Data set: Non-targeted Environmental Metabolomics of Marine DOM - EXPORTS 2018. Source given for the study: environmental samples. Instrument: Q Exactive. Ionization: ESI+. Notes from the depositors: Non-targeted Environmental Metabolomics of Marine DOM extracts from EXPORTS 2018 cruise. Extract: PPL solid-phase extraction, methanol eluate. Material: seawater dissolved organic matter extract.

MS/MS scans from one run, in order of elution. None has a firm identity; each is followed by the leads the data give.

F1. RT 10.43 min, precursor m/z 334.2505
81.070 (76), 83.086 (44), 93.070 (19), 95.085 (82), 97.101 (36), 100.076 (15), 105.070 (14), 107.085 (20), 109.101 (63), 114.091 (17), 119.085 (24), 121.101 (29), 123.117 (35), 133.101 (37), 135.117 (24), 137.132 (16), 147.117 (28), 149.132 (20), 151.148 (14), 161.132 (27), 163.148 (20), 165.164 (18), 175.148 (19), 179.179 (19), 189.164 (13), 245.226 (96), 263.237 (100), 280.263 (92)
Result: By mass alone: 133.101 C10H13+, 123.117 C9H15+, 121.101 C9H13+, 109.101 C8H13+, 97.101 C7H13+, 95.085 C7H11+, 83.086 C6H11+, 81.070 C6H9+. Formula: undetermined. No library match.

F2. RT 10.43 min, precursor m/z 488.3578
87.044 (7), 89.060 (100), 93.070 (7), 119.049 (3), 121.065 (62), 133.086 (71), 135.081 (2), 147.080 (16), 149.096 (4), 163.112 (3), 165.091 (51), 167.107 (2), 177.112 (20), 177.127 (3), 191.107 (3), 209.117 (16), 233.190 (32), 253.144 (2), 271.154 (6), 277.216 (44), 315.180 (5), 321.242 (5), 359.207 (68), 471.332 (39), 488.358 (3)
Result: Mass differences fit NH3 to 471.332. Main product ions: 471.332 C26H47O7+, 359.207 C18H31O7+, 233.190 C16H25O+, 209.117 C12H17O3+, 165.091 C10H13O2+, 121.065 C8H9O+. Likely CC(C)(C)CC(C)(C)c1ccc(OCCOCCOCCOCCOCCOCCO)cc1 (C26H46O7, [M+NH4]+).
Chance of each structure for C26H46O7 [M+NH4]+: CC(C)(C)CC(C)(C)c1ccc(OCCOCCOCCOCCOCCOCCO)cc1: 0.78; not listed: 0.22

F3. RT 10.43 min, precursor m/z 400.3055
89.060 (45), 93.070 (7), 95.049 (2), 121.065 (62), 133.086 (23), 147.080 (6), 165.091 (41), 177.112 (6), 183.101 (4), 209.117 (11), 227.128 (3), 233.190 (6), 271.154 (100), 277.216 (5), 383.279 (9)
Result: Main product ions: 383.279 C22H39O5+, 271.154 C14H23O5+, 209.117 C12H17O3+, 165.091 C10H13O2+, 121.065 C8H9O+, 93.070 C7H9+. Likely Triton X-45(n=4), CC(C)(C)CC(C)(C)c1ccc(OCCOCCOCCOCCO)cc1 (C22H38O5, [M+NH4]+). Likely class: Benzene and substituted derivatives.
Chance of each structure for C22H38O5 [M+NH4]+: Triton X-45(n=4), CC(C)(C)CC(C)(C)c1ccc(OCCOCCOCCOCCO)cc1: 0.79; not listed: 0.21

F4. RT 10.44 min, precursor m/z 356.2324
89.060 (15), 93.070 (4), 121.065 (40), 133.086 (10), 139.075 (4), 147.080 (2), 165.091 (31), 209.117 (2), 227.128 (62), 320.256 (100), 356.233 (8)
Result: Mass differences fit HCl to 320.256. By mass alone: 133.086 C6H13O3+, 121.065 C8H9O+, 89.060 C4H9O2+. Formula: undetermined. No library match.

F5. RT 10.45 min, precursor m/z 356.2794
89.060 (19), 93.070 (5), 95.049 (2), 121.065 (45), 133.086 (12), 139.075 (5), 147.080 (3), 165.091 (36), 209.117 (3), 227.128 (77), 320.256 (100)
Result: Fragment formulas: 227.128 C12H19O4+, 165.091 C10H13O2+, 139.075 C8H11O2+, 121.065 C8H9O+. Composition C20H38NO4+; not identified further.

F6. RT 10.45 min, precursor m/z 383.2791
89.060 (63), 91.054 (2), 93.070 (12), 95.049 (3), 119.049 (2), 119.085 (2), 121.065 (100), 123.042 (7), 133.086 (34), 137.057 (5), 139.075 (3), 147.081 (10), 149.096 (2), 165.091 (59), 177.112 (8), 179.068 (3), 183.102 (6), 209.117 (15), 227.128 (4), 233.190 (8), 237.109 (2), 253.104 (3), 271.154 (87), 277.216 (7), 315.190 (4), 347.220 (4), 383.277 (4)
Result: Fragment formulas: 271.154 C14H23O5+, 165.091 C10H13O2+, 121.065 C8H9O+. Likely Triton X-45(n=4), CC(C)(C)CC(C)(C)c1ccc(OCCOCCOCCOCCO)cc1 (C22H38O5, [M+H]+).
Chance of each structure for C22H38O5 [M+H]+: Triton X-45(n=4), CC(C)(C)CC(C)(C)c1ccc(OCCOCCOCCOCCO)cc1: 0.76; not listed: 0.24

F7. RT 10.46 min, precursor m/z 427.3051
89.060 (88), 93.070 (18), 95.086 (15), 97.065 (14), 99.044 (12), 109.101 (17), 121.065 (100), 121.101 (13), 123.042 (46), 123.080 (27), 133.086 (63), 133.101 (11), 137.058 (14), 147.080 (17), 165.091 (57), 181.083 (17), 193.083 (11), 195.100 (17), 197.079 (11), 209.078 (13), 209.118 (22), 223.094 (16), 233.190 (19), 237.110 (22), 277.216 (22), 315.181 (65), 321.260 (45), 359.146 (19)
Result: Fragment formulas: 315.181 C16H27O6+, 165.091 C10H13O2+, 121.065 C8H9O+. [M+H]+ of C24H42O6; a weak lead is CC(C)(C)CC(C)(C)c1ccc(OCCOCCOCCOCCOCCO)cc1 or something close to it.
Chance of each structure for C24H42O6 [M+H]+: CC(C)(C)CC(C)(C)c1ccc(OCCOCCOCCOCCOCCO)cc1: 0.27; CCCCCCCCc1ccc(OCCOCCOCCOCCOCCO)cc1: 0.03; not listed: 0.70

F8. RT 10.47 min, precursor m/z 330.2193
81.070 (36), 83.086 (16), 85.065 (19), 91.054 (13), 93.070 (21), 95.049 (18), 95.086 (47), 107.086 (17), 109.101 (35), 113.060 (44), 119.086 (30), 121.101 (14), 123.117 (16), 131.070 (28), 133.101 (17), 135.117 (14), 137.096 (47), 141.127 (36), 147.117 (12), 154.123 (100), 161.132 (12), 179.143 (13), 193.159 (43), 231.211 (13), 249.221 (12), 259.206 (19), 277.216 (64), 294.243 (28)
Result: Mass differences fit HCl to 294.243. By mass alone: 154.123 C9H16NO+, 141.127 C9H17O+, 137.096 C9H13O+, 119.086 C9H11+, 113.060 C6H9O2+, 109.101 C8H13+, 95.086 C7H11+, 81.070 C6H9+. Formula: undetermined. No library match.

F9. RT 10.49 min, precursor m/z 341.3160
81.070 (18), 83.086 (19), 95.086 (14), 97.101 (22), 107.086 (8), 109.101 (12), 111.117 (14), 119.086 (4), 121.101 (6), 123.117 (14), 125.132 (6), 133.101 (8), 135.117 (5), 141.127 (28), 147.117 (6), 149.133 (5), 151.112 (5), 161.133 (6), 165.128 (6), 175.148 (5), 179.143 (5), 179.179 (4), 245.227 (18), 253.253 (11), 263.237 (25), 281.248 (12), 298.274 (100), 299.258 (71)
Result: Ion formula probably C20H41N2O2+. A better scan would help confirm this.
Chance of each structure for C20H40N2O2 [M+H]+: CC(C)CCC(CC(=O)NCCCN(C)C)C1CCOC(C)(C)C1: 0.27; not listed: 0.73

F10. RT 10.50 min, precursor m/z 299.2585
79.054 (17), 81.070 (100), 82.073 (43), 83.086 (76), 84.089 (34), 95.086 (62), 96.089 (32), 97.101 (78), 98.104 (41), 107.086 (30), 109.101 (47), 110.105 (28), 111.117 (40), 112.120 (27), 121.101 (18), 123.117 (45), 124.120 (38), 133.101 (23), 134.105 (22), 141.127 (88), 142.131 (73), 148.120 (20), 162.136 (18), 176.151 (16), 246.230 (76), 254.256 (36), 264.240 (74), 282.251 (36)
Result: Fragments: 141.127 C9H17O+, 97.101 C7H13+, 81.070 C6H9+. Ion formula probably C18H35O3+.

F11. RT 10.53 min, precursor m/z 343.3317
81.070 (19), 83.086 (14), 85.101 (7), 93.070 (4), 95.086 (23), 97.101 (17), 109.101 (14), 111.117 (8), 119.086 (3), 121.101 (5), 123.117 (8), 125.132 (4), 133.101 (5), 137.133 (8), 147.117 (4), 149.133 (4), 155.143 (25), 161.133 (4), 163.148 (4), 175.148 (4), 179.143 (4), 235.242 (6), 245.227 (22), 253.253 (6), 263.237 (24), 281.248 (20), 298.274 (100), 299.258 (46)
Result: Mass differences fit C2H7N to 298.274. By mass alone: 155.143 C10H19O+, 137.133 C10H17+, 111.117 C8H15+, 109.101 C8H13+, 97.101 C7H13+, 95.086 C7H11+, 83.086 C6H11+, 81.070 C6H9+. Formula: undetermined. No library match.

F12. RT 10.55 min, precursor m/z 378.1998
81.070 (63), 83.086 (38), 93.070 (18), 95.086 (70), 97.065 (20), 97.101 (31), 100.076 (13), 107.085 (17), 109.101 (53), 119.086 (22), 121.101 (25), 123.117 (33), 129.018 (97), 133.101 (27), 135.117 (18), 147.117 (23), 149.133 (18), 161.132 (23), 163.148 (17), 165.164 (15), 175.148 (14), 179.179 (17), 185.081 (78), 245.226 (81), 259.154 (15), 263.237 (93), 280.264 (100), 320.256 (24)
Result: By mass alone: 133.101 C10H13+, 129.018 C5H5O4+, 123.117 C9H15+, 109.101 C8H13+, 97.101 C7H13+, 95.086 C7H11+, 83.086 C6H11+, 81.070 C6H9+. Formula: undetermined. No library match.

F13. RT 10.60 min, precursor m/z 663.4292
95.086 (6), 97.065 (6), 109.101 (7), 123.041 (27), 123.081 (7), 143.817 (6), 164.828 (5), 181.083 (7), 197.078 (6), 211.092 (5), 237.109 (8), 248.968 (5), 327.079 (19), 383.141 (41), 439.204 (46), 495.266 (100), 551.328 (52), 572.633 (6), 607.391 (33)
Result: Composition C32H64NaO12+; not identified further. This ion alone may not settle the call. Much of the strong signal is not assigned to this ion.

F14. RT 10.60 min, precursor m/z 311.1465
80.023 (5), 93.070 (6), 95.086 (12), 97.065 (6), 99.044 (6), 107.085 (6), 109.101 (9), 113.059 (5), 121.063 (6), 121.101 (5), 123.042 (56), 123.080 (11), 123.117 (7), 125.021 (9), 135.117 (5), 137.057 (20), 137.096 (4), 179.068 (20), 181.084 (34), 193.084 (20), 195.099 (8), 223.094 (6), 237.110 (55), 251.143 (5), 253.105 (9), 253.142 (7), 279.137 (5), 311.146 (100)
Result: Main product ions: 237.110 C11H18NaO4+, 181.084 C8H14NaO3+, 179.068 C8H12NaO3+, 123.042 C5H8NaO2+. Ion C14H24NaO6+, likely [M+Na]+ of C14H24O6; structure open.

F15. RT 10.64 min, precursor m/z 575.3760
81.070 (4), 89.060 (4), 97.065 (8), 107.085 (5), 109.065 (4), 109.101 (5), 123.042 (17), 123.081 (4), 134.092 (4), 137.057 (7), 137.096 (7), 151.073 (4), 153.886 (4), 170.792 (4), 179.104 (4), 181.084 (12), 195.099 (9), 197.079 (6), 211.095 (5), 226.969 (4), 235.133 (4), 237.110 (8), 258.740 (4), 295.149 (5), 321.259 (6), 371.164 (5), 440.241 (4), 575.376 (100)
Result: By mass alone: 137.096 C9H13O+, 109.101 C8H13+, 109.065 C7H9O+, 107.085 C8H11+, 97.065 C6H9O+, 81.070 C6H9+. Formula: undetermined. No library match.

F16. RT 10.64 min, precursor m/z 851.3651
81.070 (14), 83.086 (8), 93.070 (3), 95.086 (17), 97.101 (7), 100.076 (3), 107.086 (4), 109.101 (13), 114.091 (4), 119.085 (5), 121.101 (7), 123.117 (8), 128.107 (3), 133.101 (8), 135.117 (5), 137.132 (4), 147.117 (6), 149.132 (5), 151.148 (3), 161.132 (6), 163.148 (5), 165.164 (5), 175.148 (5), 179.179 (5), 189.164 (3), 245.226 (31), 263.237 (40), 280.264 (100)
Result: By mass alone: 133.101 C10H13+, 123.117 C9H15+, 121.101 C9H13+, 109.101 C8H13+, 97.101 C7H13+, 95.086 C7H11+, 83.086 C6H11+, 81.070 C6H9+. Formula: undetermined. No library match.

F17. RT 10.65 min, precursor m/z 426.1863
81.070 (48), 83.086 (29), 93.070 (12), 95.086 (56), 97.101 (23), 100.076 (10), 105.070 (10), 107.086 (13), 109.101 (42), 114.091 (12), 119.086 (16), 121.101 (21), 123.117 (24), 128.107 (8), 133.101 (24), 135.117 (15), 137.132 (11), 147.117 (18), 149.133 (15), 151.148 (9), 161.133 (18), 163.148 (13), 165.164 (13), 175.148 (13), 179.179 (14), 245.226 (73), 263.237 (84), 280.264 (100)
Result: By mass alone: 133.101 C10H13+, 123.117 C9H15+, 121.101 C9H13+, 109.101 C8H13+, 97.101 C7H13+, 95.086 C7H11+, 83.086 C6H11+, 81.070 C6H9+. Formula: undetermined. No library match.

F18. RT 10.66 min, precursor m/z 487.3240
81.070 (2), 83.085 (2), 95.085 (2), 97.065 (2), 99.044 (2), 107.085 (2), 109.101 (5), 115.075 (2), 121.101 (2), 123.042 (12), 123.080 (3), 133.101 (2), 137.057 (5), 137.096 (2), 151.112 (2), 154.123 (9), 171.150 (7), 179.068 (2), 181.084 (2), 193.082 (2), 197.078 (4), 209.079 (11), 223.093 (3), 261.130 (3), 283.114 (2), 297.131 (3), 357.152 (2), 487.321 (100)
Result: By mass alone: 171.150 C9H19N2O+, 154.123 C9H16NO+, 133.101 C10H13+, 121.101 C9H13+, 115.075 C6H11O2+, 109.101 C8H13+, 107.085 C8H11+, 81.070 C6H9+. Formula: undetermined. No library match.

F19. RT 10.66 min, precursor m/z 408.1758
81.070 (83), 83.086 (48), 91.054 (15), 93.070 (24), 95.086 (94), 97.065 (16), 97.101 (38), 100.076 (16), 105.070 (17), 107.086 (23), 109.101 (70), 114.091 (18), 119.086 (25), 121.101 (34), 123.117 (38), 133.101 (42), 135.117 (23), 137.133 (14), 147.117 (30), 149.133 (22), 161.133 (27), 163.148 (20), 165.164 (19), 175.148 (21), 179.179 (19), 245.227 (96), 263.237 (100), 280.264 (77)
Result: By mass alone: 133.101 C10H13+, 123.117 C9H15+, 121.101 C9H13+, 109.101 C8H13+, 97.101 C7H13+, 95.086 C7H11+, 83.086 C6H11+, 81.070 C6H9+. Formula candidates: C22H31ClNO2S+ 0.24. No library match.
